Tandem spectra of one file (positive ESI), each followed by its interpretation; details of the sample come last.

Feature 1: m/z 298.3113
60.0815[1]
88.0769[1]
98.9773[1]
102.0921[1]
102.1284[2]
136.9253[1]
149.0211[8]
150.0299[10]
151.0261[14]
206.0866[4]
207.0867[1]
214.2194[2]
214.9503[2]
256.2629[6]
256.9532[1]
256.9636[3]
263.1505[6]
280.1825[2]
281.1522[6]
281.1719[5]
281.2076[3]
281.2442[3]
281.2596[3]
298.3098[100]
Tentative composition C19H40NO+. It comes off at 3.4 min.

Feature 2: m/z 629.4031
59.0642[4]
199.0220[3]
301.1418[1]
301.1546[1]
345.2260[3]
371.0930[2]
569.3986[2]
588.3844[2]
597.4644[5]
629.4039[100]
Tentative composition C35H58NaO8+. This ion alone may not settle the call. It comes off at 3.3 min.

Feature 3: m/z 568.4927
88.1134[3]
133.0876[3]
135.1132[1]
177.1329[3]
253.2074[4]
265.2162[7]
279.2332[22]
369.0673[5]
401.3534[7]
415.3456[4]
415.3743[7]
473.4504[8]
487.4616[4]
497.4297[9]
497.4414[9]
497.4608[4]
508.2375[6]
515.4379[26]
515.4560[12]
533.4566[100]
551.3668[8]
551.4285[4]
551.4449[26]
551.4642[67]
Precursor loses NH3 to 551.4642. Candidate ion formulas, none certain: C34H66NO5+ (51% of fragment height). The first would be C34H62O5 as [M+NH4]+. If C34H66NO5+: fragment formulas: 551.4642 C34H63O5+, 533.4566 C34H61O4+, 279.2332 C18H31O2+, 265.2162 C17H29O2+. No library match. It comes off at 3.3 min.

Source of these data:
This injection: run type: pooled QC; method: positive mode QTOF
Dataset: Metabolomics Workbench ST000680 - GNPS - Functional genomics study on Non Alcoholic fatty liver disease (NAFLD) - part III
